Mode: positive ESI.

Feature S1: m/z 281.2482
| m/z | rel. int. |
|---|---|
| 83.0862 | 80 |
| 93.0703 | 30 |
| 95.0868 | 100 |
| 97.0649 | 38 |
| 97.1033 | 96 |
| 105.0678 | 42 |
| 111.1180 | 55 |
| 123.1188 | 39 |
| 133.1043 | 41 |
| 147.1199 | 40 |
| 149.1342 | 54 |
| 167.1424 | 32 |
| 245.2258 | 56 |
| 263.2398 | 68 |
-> The ion is C18H33O2+. A better scan would help confirm this. Much of the strong signal is not assigned to this ion. Elutes at 6.3 min.

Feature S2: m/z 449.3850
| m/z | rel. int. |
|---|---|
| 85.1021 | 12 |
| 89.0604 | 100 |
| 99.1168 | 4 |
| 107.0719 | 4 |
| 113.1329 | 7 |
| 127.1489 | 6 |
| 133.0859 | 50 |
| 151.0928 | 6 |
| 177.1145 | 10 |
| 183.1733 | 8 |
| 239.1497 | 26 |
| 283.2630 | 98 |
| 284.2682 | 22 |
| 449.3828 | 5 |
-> Tentatively CCCCCCCCCCCCCCCOCCOCCOCCOCCOCCO or a related isomer (C25H52O6, [M+H]+). Class: Organooxygen compounds. (p = 0.53). Elutes at 6.3 min.
Chance of each structure for C25H52O6 [M+H]+: CCCCCCCCCCCCCCCOCCOCCOCCOCCOCCO, p=53%; something else, p=47%
Peak assignments: 449.3828 C25H53O6+ (precursor); 239.1497 C10H23O6+; 127.1489 C9H19+; 113.1329 C8H17+; 99.1168 C7H15+; 85.1021 C6H13+

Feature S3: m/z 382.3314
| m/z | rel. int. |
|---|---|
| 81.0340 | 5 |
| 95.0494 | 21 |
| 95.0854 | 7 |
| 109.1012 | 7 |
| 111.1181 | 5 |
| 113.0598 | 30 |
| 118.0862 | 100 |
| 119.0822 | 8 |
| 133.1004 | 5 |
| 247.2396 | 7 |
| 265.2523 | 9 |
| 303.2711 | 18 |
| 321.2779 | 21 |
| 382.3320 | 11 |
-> C23H44NO3+; most likely C23H43NO3 as [M+H]+. No structure assigned. Class: Carboxylic acids and derivatives. (p = 0.82). Elutes at 6.4 min.
Peak assignments: 382.3320 C23H44NO3+ (precursor); 321.2779 C21H37O2+ loss of C2H7NO; 303.2711 C21H35O+ loss of C2H9NO2; 265.2523 C18H33O+; 133.1004 C10H13+; 118.0862 C5H12NO2+; 113.0598 C6H9O2+; 111.1181 C8H15+; 109.1012 C8H13+; 95.0854 C7H11+; 95.0494 C6H7O+; 81.0340 C5H5O+

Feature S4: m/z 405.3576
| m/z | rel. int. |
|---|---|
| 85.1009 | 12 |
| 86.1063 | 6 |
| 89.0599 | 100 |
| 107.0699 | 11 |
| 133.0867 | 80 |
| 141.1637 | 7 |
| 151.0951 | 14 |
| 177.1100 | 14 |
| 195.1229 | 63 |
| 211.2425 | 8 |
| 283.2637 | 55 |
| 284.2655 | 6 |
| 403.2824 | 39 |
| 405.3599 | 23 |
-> Tentatively 2-[2-[2-(2-pentadecoxyethoxy)ethoxy]ethoxy]ethanol, CCCCCCCCCCCCCCCOCCOCCOCCOCCO or a related isomer (C23H48O5, [M+H]+). Class: Organooxygen compounds. (p = 0.65). Elutes at 6.4 min.
Chance of each structure for C23H48O5 [M+H]+: 2-[2-[2-(2-pentadecoxyethoxy)ethoxy]ethoxy]ethanol, CCCCCCCCCCCCCCCOCCOCCOCCOCCO, p=65%; something else, p=35%
Peak assignments: 405.3599 C23H49O5+ (precursor); 211.2425 C15H31+; 195.1229 C8H19O5+; 141.1637 C10H21+; 107.0699 C4H11O3+; 85.1009 C6H13+

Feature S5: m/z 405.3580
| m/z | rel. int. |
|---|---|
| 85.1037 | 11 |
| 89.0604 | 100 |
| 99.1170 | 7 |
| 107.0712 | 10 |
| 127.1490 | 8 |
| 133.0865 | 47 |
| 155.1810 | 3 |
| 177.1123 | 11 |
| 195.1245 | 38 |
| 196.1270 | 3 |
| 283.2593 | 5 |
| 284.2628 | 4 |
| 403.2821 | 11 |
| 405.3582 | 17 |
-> Tentatively 2-[2-[2-(2-pentadecoxyethoxy)ethoxy]ethoxy]ethanol, CCCCCCCCCCCCCCCOCCOCCOCCOCCO or a related isomer (C23H48O5, [M+H]+). Class: Organooxygen compounds. (p = 0.68). Elutes at 6.4 min.
Chance of each structure for C23H48O5 [M+H]+: 2-[2-[2-(2-pentadecoxyethoxy)ethoxy]ethoxy]ethanol, CCCCCCCCCCCCCCCOCCOCCOCCOCCO, p=68%; something else, p=32%
Peak assignments: 405.3582 C23H49O5+ (precursor); 195.1245 C8H19O5+; 127.1490 C9H19+; 107.0712 C4H11O3+; 99.1170 C7H15+

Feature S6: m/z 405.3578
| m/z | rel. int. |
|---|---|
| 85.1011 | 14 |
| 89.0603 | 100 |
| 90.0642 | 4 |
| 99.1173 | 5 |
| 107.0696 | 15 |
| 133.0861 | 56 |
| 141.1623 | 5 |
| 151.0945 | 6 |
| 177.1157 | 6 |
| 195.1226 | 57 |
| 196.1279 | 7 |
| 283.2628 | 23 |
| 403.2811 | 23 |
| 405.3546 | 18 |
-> Tentatively 2-[2-[2-(2-pentadecoxyethoxy)ethoxy]ethoxy]ethanol, CCCCCCCCCCCCCCCOCCOCCOCCOCCO or a related isomer (C23H48O5, [M+H]+). Class: Organooxygen compounds. (p = 0.66). Elutes at 6.4 min.
Chance of each structure for C23H48O5 [M+H]+: 2-[2-[2-(2-pentadecoxyethoxy)ethoxy]ethoxy]ethanol, CCCCCCCCCCCCCCCOCCOCCOCCOCCO, p=66%; something else, p=34%
Peak assignments: 405.3546 C23H49O5+ (precursor); 195.1226 C8H19O5+; 107.0696 C4H11O3+; 99.1173 C7H15+; 85.1011 C6H13+

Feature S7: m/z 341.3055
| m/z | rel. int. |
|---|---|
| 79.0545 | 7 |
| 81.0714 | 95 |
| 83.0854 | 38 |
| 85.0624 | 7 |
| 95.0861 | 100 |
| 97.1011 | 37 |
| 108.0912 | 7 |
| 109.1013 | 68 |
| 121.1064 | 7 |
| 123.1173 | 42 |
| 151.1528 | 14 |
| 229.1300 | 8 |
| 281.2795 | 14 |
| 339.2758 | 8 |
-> Tentative composition C21H41O3+. Another ion of the same compound would help confirm this. (p = 0.54). Elutes at 6.4 min.
Peak assignments: 123.1173 C9H15+; 109.1013 C8H13+; 97.1011 C7H13+; 95.0861 C7H11+; 83.0854 C6H11+; 79.0545 C6H7+

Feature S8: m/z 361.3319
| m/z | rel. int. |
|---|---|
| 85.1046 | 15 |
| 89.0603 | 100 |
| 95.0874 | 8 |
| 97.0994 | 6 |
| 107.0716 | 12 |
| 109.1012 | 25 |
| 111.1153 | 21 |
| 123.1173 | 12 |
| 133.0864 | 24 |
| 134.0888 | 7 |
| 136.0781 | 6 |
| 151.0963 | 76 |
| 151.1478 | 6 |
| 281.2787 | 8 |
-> Tentatively 2-[2-(2-pentadecoxyethoxy)ethoxy]ethanol, CCCCCCCCCCCCCCCOCCOCCOCCO or a related isomer (C21H44O4, [M+H]+). Class: Organooxygen compounds. (p = 0.69). Elutes at 6.5 min.
Chance of each structure for C21H44O4 [M+H]+: 2-[2-(2-pentadecoxyethoxy)ethoxy]ethanol, CCCCCCCCCCCCCCCOCCOCCOCCO, p=69%; something else, p=31%
Peak assignments: 151.1478 C11H19+; 151.0963 C6H15O4+; 123.1173 C9H15+; 109.1012 C8H13+; 107.0716 C4H11O3+

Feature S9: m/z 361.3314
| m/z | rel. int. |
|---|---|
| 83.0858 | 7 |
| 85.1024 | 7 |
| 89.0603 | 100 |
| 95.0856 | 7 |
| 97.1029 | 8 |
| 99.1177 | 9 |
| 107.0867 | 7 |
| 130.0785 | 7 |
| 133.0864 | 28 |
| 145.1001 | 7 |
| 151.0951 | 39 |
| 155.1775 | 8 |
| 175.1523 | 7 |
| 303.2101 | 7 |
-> [M+H]+ of C21H44O4; probably 2-[2-(2-pentadecoxyethoxy)ethoxy]ethanol, CCCCCCCCCCCCCCCOCCOCCOCCO or a near isomer. Class: Organooxygen compounds. (p = 0.71). Elutes at 6.5 min.
Chance of each structure for C21H44O4 [M+H]+: 2-[2-(2-pentadecoxyethoxy)ethoxy]ethanol, CCCCCCCCCCCCCCCOCCOCCOCCO, p=71%; something else, p=29%
Peak assignments: 107.0867 C8H11+; 99.1177 C7H15+; 95.0856 C7H11+; 85.1024 C6H13+; 83.0858 C6H11+

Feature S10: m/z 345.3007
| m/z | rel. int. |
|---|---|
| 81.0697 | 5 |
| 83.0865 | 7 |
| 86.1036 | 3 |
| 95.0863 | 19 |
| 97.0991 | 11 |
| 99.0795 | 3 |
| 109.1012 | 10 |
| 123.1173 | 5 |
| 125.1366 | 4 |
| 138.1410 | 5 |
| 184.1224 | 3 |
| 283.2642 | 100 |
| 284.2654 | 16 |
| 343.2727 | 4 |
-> Tentatively 2-(2-hydroxyethoxy)ethyl hexadecanoate, CCCCCCCCCCCCCCCC(=O)OCCOCCO or a related isomer (C20H40O4, [M+H]+). (p = 0.65). Elutes at 6.6 min.
Chance of each structure for C20H40O4 [M+H]+: 2-(2-hydroxyethoxy)ethyl hexadecanoate, CCCCCCCCCCCCCCCC(=O)OCCOCCO, p=65%; something else, p=35%
Peak assignments: 283.2642 C18H35O2+ loss of C2H6O2; 123.1173 C9H15+; 109.1012 C8H13+; 95.0863 C7H11+; 83.0865 C6H11+; 81.0697 C6H9+

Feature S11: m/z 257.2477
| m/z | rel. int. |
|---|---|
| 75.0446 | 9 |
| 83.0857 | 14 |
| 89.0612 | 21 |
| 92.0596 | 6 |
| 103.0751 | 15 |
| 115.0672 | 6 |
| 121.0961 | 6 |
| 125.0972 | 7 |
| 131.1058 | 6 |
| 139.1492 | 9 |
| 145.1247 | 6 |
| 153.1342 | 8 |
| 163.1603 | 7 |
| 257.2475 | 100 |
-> The ion is C16H33O2+. Elutes at 6.7 min.

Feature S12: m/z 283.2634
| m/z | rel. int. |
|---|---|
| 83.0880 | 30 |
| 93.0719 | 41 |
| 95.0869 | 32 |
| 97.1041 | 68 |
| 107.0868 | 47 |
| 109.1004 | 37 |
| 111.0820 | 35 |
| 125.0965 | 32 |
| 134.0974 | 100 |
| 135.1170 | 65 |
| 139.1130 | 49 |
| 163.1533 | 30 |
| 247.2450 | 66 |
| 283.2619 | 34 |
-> The ion is C18H35O2+. Elutes at 6.7 min.

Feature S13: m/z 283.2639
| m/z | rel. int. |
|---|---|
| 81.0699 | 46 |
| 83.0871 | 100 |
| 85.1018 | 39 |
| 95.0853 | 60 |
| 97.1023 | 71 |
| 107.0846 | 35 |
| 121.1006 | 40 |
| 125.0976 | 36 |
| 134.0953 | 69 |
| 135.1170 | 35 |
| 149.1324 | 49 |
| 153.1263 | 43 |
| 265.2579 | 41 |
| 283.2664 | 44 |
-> The ion is C18H35O2+. Possibly formed in the source. Elutes at 6.8 min.

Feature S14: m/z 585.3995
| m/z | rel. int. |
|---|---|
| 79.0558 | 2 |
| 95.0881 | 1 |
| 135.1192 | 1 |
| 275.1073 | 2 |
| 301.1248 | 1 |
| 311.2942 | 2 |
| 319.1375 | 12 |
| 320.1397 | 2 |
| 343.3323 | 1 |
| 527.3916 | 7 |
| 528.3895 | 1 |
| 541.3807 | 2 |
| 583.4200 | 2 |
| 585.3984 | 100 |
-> Tentatively CCCCCCCCCCCCCCCCCC(=O)OCCOCCOCCOCCOCCOCC(=O)O or a related isomer (C30H58O9, [M+Na]+). Class: Carboxylic acids and derivatives. A better scan would help confirm this. (p = 0.66). Elutes at 6.9 min.
Chance of each structure for C30H58O9 [M+Na]+: CCCCCCCCCCCCCCCCCC(=O)OCCOCCOCCOCCOCCOCC(=O)O, p=66%; something else, p=34%
Peak assignments: 585.3984 C30H58NaO9+ (precursor); 527.3916 C28H56NaO7+ loss of C2H2O2; 311.2942 C20H39O2+

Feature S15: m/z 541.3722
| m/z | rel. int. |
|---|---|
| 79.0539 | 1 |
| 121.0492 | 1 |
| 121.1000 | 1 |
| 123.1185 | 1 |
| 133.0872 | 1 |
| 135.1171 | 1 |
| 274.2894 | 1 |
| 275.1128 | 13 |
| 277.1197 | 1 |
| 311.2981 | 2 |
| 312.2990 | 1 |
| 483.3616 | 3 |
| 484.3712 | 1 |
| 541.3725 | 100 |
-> [M+Na]+ of C28H54O8; probably CCCCCCCCCCCCCCCCCC(=O)OCCOCCOCCOCCOCC(=O)O or a near isomer. (p = 0.71). Elutes at 6.9 min.
Chance of each structure for C28H54O8 [M+Na]+: CCCCCCCCCCCCCCCCCC(=O)OCCOCCOCCOCCOCC(=O)O, p=71%; something else, p=29%
Peak assignments: 541.3725 C28H54NaO8+ (precursor); 135.1171 C10H15+; 121.0492 C4H9O4+; 79.0539 C6H7+

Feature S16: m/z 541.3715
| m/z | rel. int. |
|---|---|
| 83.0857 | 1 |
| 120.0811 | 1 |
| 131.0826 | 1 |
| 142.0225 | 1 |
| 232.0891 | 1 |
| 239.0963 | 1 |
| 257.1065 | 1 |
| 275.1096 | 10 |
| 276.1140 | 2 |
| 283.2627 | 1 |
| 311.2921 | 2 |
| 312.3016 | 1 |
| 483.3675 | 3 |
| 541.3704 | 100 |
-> Tentatively CCCCCCCCCCCCCCCCCC(=O)OCCOCCOCCOCCOCC(=O)O or a related isomer (C28H54O8, [M+Na]+). Class: Carboxylic acids and derivatives. (p = 0.51). Elutes at 6.9 min.
Chance of each structure for C28H54O8 [M+Na]+: CCCCCCCCCCCCCCCCCC(=O)OCCOCCOCCOCCOCC(=O)O, p=44%; something else, p=56%
Peak assignments: 541.3704 C28H54NaO8+ (precursor); 283.2627 C18H35O2+; 275.1096 C10H20NaO7+; 83.0857 C6H11+

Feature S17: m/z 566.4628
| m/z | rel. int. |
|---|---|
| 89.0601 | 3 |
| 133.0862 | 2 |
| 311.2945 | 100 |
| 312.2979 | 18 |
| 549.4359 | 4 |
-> [M+NH4]+ of C30H60O8; probably CCCCCCCCCCCCCCCCCC(=O)OCCOCCOCCOCCOCCOCCO or a near isomer. Class: Fatty Acyls. (p = 0.72). Elutes at 6.9 min.
Chance of each structure for C30H60O8 [M+NH4]+: CCCCCCCCCCCCCCCCCC(=O)OCCOCCOCCOCCOCCOCCO, p=72%; something else, p=28%
Peak assignments: 311.2945 C20H39O2+

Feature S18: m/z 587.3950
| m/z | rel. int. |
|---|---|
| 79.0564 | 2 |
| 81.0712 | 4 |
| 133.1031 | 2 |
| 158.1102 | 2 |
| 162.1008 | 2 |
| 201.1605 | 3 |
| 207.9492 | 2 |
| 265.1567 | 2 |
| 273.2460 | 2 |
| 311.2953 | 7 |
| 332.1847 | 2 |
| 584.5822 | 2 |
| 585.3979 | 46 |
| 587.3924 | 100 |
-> Tentative composition C30H60KO8+. Another ion of the same compound would help confirm this. Elutes at 6.9 min.

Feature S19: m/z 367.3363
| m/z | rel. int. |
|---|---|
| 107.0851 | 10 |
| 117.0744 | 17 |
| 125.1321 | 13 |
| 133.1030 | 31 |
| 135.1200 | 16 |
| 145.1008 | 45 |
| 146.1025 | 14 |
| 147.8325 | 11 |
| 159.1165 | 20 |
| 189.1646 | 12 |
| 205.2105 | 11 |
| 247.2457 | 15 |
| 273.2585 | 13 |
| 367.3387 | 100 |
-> Tentative composition C27H43+. Elutes at 7.0 min.

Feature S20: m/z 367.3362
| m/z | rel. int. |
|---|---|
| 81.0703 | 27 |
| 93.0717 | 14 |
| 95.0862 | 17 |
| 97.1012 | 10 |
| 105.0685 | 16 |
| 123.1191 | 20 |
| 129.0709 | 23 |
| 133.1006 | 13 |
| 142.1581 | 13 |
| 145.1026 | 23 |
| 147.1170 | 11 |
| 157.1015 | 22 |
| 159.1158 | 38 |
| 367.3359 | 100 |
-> The ion is C27H43+. Elutes at 7.0 min.

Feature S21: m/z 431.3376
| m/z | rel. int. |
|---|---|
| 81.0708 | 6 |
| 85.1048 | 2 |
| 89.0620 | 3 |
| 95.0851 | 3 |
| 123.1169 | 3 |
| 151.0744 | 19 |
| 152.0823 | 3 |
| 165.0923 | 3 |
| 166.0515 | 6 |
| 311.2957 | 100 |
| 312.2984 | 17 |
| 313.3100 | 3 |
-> Tentatively Sorbitan stearate, CCCCCCCCCCCCCCCCCC(=O)OCC(O)C1OCC(O)C1O or a related isomer (C24H46O6, [M+H]+). (p = 0.62). Elutes at 7.0 min.
Chance of each structure for C24H46O6 [M+H]+: Sorbitan stearate, CCCCCCCCCCCCCCCCCC(=O)OCC(O)C1OCC(O)C1O, p=62%; something else, p=38%
Peak assignments: 311.2957 C20H39O2+; 81.0708 C6H9+

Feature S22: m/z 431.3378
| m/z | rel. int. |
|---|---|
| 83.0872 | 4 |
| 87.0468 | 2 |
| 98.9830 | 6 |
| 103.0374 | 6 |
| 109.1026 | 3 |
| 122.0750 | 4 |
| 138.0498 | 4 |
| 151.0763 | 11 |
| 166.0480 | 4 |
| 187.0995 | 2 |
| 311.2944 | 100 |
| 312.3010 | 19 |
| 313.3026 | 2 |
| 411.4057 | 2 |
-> Tentatively Sorbitan stearate, CCCCCCCCCCCCCCCCCC(=O)OCC(O)C1OCC(O)C1O or a related isomer (C24H46O6, [M+H]+). (p = 0.62). Elutes at 7.0 min.
Chance of each structure for C24H46O6 [M+H]+: Sorbitan stearate, CCCCCCCCCCCCCCCCCC(=O)OCC(O)C1OCC(O)C1O, p=62%; something else, p=38%
Peak assignments: 311.2944 C20H39O2+; 151.0763 C9H11O2+

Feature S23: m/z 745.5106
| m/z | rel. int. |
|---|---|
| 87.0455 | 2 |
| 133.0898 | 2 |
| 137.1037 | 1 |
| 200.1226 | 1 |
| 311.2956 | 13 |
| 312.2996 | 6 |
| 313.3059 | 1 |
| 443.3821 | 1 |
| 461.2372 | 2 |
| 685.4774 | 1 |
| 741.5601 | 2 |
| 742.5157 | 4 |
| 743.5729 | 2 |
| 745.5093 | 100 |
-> [M+Na]+ of C38H74O12; probably CCCCCCCCCCCCCCCCCC(=O)OCCOCCOCCOCCOCCOCCOCCOCCOCCOC(C)=O or a near isomer. (p = 0.71). Elutes at 7.1 min.
Chance of each structure for C38H74O12 [M+Na]+: CCCCCCCCCCCCCCCCCC(=O)OCCOCCOCCOCCOCCOCCOCCOCCOCCOC(C)=O, p=71%; something else, p=29%
Peak assignments: 745.5093 C38H74NaO12+ (precursor); 461.2372 C20H38NaO10+; 311.2956 C20H39O2+; 87.0455 C4H7O2+

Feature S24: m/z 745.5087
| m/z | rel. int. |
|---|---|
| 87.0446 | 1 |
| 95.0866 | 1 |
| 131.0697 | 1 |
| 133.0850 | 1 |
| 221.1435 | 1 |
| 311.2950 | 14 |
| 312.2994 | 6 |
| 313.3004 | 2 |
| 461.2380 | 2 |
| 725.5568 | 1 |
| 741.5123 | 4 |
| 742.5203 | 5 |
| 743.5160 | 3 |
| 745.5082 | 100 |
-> [M+Na]+ of C38H74O12; probably CCCCCCCCCCCCCCCCCC(=O)OCCOCCOCCOCCOCCOCCOCCOCCOCCOC(C)=O or a near isomer. Elutes at 7.1 min.

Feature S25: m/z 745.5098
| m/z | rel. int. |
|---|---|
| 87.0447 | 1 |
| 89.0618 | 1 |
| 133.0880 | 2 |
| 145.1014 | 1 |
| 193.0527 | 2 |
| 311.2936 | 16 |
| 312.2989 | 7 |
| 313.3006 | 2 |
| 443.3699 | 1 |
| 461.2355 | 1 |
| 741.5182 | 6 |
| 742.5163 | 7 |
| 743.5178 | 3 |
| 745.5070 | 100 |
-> [M+Na]+ of C38H74O12; probably CCCCCCCCCCCCCCCCCC(=O)OCCOCCOCCOCCOCCOCCOCCOCCOCCOC(C)=O or a near isomer. Elutes at 7.2 min.

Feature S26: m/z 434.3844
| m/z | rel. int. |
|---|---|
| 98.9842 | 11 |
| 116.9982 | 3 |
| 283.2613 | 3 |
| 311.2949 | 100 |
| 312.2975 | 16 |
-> The ion is C24H52NO5+. Much of the strong signal is not assigned to this ion. Elutes at 7.2 min.

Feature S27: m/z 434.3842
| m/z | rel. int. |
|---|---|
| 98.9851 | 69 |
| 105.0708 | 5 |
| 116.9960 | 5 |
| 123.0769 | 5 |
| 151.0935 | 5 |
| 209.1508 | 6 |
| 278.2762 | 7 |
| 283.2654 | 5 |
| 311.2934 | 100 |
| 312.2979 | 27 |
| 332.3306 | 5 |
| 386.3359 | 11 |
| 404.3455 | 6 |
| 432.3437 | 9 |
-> The ion is C24H52NO5+. Much of the strong signal is not assigned to this ion. Elutes at 7.2 min.

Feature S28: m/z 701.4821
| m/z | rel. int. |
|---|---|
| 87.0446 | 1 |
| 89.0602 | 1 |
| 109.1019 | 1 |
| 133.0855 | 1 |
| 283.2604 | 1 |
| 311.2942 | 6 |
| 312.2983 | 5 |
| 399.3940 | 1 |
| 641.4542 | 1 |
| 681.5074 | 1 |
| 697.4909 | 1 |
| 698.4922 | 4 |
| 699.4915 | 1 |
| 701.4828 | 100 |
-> [M+Na]+ of C36H70O11; probably CCCCCCCCCCCCCCCCCC(=O)OCCOCCOCCOCCOCCOCCOCCOCCOC(C)=O or a near isomer. Elutes at 7.2 min.

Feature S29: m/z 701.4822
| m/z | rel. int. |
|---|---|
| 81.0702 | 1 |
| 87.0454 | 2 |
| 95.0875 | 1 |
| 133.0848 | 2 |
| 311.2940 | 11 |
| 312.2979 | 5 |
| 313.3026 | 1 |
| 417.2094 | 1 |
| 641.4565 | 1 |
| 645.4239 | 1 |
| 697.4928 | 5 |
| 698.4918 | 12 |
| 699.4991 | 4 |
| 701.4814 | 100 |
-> Tentative composition C36H70NaO11+. Elutes at 7.2 min.

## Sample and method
Sample origin: Homo sapiens
MS platform: maXis
Preparation in this study: Fecal extracts analysed by untargeted LC-MS/MS on a Bruker maXis qTOF mass spectrometer.
This injection: plant types per week: fewer than 5; material: feces; method: maXis qTOF LC-MS/MS
Data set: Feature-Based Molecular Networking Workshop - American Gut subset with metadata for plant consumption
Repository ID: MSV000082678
